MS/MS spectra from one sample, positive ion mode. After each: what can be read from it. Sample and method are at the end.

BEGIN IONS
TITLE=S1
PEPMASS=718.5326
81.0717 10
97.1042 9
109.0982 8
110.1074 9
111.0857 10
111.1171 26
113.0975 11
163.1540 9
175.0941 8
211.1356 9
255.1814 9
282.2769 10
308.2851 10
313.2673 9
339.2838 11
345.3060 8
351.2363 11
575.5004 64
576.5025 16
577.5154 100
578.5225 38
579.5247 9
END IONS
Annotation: Probably PE 34:1, C39H76NO8P, as [M+H]+. Confidence 0.74. Retention 9.2 min.
Peaks: 81.0717 = C6H9+; 111.1171 = C8H15+; 113.0975 = C7H13O+; 282.2769 = C18H36NO+; 577.5154 = C37H69O4+; 578.5225 = C33H73NO4P+

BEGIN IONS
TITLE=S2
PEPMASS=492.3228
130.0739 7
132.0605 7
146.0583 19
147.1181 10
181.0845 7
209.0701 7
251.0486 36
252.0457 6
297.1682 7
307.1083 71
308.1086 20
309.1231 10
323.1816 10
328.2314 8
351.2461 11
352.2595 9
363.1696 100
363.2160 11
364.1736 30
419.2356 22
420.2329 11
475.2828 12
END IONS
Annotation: Tentative composition C30H42N3O3+. This scan alone may not settle the call. Confidence 0.71. Retention 8.1 min.
Peaks: 146.0583 = C9H8NO+; 147.1181 = C11H15+; 209.0701 = C13H9N2O+; 307.1083 = C18H15N2O3+; 309.1231 = C18H17N2O3+; 351.2461 = C23H31N2O+; 352.2595 = C19H34N3O3+; 363.1696 = C22H23N2O3+; 419.2356 = C26H31N2O3+; 420.2329 = C25H30N3O3+

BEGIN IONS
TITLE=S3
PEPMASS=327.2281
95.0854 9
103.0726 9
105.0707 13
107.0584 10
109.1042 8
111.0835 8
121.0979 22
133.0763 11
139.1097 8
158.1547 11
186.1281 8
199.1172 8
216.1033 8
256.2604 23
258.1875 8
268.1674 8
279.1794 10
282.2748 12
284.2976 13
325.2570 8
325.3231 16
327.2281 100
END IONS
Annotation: Tentative composition C20H32NaO2+. This ion alone may not settle the call. Retention 9.6 min.

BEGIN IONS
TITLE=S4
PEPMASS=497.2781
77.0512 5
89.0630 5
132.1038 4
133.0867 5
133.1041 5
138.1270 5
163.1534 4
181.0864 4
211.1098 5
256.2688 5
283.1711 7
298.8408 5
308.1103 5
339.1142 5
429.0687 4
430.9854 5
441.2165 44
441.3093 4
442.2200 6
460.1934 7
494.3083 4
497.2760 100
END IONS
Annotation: Composition C28H43NaO4P+; not identified further. This ion alone may not settle the call. Retention 8.1 min.

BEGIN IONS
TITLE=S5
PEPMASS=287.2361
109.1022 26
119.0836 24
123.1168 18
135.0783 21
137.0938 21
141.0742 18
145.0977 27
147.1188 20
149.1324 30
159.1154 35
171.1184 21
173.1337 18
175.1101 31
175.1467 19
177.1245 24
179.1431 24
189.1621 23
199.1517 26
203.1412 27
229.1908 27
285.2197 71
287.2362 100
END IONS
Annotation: Tentative composition C20H31O+. Retention 9.7 min.

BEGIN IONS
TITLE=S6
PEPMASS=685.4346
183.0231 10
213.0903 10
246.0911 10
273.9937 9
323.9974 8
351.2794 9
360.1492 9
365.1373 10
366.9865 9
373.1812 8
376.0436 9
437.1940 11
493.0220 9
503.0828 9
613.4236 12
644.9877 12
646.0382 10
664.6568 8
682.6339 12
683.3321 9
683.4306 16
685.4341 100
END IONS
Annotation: Tentative composition C42H63NaO4P+. This ion alone may not settle the call. Retention 11.4 min.

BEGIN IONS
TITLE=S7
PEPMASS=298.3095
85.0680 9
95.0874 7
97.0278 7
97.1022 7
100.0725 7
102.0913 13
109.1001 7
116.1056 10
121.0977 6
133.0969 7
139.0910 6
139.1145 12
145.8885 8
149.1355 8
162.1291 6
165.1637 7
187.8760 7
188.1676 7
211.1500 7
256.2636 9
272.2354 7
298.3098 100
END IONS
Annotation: Tentative composition C19H40NO+. Retention 9.0 min.

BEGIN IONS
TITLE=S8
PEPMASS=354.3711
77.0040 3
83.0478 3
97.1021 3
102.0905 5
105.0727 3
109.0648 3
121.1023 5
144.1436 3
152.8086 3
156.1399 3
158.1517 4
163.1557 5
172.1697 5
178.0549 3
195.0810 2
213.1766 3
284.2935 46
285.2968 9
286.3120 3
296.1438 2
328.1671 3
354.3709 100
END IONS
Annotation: Likely formula C23H47NO ([M+H]+, ion C23H48NO+). Confidence 0.82. Retention 9.8 min.
Peaks: 83.0478 = C5H7O+; 97.1021 = C7H13+; 102.0905 = C5H12NO+; 121.1023 = C9H13+; 156.1399 = C9H18NO+; 172.1697 = C10H22NO+; 284.2935 = C18H38NO+; 286.3120 = C18H40NO+; 354.3709 = C23H48NO+ (precursor)
Structure candidates for C23H47NO [M+H]+, most likely first: 0.09 amylamine-C18:0, CCCCCCCCCCCCCCCCCC(=O)NCCCCC; 0.07 N-(3-methylbutyl)octadecanamide, CCCCCCCCCCCCCCCCCC(=O)NCCC(C)C; 0.84 not listed

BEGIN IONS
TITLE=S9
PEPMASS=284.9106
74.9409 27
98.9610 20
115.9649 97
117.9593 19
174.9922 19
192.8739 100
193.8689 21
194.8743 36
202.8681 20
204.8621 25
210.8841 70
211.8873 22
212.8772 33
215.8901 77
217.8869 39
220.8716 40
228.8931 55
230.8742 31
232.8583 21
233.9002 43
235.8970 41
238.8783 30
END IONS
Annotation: Likely inorganic or metal-containing ion. Confidence 0.80. Retention 12.0 min.

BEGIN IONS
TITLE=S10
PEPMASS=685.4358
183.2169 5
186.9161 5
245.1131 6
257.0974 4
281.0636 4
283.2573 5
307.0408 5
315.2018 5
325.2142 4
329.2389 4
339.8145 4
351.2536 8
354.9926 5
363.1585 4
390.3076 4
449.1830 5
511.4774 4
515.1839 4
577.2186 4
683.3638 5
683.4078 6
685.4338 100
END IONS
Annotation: Tentative composition C42H63NaO4P+. This ion alone may not settle the call. Retention 11.5 min.

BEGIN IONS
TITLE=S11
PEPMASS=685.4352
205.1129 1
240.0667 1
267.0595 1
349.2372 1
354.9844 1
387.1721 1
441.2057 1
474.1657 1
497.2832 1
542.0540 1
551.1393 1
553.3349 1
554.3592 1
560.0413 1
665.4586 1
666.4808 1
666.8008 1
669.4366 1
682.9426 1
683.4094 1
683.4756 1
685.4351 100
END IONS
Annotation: Composition C42H63NaO4P+; not identified further. This ion alone may not settle the call. Retention 11.6 min.

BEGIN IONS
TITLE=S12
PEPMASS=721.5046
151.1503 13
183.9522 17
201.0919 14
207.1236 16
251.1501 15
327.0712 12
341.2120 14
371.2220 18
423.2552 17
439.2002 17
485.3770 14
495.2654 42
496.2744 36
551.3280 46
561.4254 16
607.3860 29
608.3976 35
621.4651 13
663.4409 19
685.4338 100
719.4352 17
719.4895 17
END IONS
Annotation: Tentative composition C44H70N2O4P+. This ion alone may not settle the call. Retention 11.6 min.

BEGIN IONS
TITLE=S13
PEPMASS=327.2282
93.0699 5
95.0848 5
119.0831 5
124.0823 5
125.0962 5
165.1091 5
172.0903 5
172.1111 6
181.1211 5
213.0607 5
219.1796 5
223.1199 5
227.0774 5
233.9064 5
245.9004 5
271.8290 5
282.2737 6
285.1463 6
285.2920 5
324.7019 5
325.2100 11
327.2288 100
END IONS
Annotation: Tentative composition C20H32NaO2+. This ion alone may not settle the call. Retention 10.1 min.

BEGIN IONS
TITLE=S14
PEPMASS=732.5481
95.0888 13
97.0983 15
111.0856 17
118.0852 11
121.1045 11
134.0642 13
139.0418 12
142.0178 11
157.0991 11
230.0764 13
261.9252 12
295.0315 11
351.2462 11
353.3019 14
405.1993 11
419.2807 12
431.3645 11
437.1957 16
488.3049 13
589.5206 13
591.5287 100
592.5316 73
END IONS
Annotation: Tentative composition C40H79NO8P+. Class: Glycerophospholipids. Confidence 0.78. Retention 9.0 min.
Peaks: 118.0852 = C5H12NO2+; 230.0764 = C6H17NO6P+; 353.3019 = C22H41O3+; 405.1993 = C19H34O7P+; 431.3645 = C25H52O3P+; 589.5206 = C38H69O4+; 592.5316 = C37H70NO4+

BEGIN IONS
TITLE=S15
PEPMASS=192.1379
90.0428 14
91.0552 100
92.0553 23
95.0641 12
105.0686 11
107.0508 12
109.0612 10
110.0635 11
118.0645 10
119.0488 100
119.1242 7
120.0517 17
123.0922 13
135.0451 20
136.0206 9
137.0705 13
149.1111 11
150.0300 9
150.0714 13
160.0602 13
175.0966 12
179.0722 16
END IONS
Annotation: Tentatively DEET, CCN(CC)C(=O)c1cccc(C)c1 or a related isomer (C12H17NO, [M+H]+). Class: Benzene and substituted derivatives. This scan alone may not settle the call. Confidence 0.59. Retention 9.8 min.
Peaks: 91.0552 = C7H7+; 105.0686 = C8H9+; 107.0508 = C7H7O+; 118.0645 = C8H8N+; 119.0488 = C8H7O+
Structure candidates for C12H17NO [M+H]+, most likely first: 0.39 DEET, CCN(CC)C(=O)c1cccc(C)c1; 0.03 N,N-diethyl-4-methylbenzamide, CCN(CC)C(=O)c1ccc(C)cc1; 0.58 not listed

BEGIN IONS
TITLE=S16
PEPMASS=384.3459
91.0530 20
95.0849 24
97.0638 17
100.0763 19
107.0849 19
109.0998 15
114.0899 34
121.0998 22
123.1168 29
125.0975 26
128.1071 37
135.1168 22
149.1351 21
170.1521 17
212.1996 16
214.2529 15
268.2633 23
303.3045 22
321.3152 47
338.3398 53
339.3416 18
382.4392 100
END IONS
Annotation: Likely formula C23H45NO3 ([M+H]+, ion C23H46NO3+). This scan alone may not settle the call. Confidence 0.87. Retention 8.7 min.
Peaks: 91.0530 = C7H7+; 95.0849 = C7H11+; 97.0638 = C6H9O+; 100.0763 = C5H10NO+; 107.0849 = C8H11+; 109.0998 = C8H13+; 114.0899 = C6H12NO+; 121.0998 = C9H13+; 123.1168 = C9H15+; 125.0975 = C8H13O+; 128.1071 = C7H14NO+; 135.1168 = C10H15+; 170.1521 = C10H20NO+; 212.1996 = C13H26NO+; 214.2529 = C14H32N+; 268.2633 = C17H34NO+; 303.3045 = C22H39+; 321.3152 = C22H41O+; 338.3398 = C22H44NO+
Structure candidates for C23H45NO3 [M+H]+, most likely first: 0.28 23-amino-23-oxotricosanoic acid, NC(=O)CCCCCCCCCCCCCCCCCCCCCC(=O)O; 0.72 not listed

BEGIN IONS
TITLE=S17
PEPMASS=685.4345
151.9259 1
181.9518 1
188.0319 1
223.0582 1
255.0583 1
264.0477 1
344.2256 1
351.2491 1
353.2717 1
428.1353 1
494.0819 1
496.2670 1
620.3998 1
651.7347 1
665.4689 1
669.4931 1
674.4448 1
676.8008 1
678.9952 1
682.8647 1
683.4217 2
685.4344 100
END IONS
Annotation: Tentative composition C42H63NaO4P+. This ion alone may not settle the call. Retention 11.5 min.

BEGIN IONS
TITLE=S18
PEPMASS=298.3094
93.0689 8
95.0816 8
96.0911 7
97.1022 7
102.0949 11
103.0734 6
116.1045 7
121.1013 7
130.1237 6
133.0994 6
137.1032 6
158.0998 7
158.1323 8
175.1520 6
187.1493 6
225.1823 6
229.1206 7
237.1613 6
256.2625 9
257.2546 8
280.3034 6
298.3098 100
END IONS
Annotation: Tentative composition C19H40NO+. Retention 9.0 min.

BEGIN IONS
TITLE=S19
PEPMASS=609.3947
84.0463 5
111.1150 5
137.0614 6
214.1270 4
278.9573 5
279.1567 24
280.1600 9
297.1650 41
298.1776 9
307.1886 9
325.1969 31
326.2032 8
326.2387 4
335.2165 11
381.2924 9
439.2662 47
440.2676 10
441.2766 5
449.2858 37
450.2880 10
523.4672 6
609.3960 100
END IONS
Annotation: Low-mass fragments fit 111.1150 C8H15+, 84.0463 C4H6NO+. Retention 8.9 min.

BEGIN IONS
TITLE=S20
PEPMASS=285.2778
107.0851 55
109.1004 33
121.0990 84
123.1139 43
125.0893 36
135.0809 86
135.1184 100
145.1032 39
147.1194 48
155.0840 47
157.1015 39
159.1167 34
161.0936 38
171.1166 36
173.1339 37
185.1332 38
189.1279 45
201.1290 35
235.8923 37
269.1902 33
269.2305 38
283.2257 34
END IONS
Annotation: Tentative composition C18H37O2+. Some main peaks are unassigned, so the spectrum may be mixed. Retention 9.2 min.

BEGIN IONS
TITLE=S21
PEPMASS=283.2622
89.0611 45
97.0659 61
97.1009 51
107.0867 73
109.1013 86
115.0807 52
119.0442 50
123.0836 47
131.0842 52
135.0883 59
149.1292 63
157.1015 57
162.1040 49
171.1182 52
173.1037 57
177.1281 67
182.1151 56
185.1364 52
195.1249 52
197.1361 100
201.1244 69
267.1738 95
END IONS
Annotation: Tentative composition C18H35O2+. Some main peaks are unassigned, so the spectrum may be mixed. Retention 8.0 min.

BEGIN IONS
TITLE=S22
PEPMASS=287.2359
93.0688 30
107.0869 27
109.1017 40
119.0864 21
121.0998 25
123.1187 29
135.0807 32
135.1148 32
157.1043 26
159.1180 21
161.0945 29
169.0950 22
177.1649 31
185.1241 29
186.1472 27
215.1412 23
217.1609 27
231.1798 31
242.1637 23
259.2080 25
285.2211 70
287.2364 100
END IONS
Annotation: Tentative composition C20H31O+. Retention 10.2 min.

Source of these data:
Source given for the study: environmental samples
MS platform: maXis
Study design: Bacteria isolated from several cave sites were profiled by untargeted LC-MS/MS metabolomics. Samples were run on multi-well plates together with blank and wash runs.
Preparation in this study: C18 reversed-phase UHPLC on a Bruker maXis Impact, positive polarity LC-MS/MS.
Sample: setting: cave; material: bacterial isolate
Dataset: Cave Bacteria Metabolic Profiling
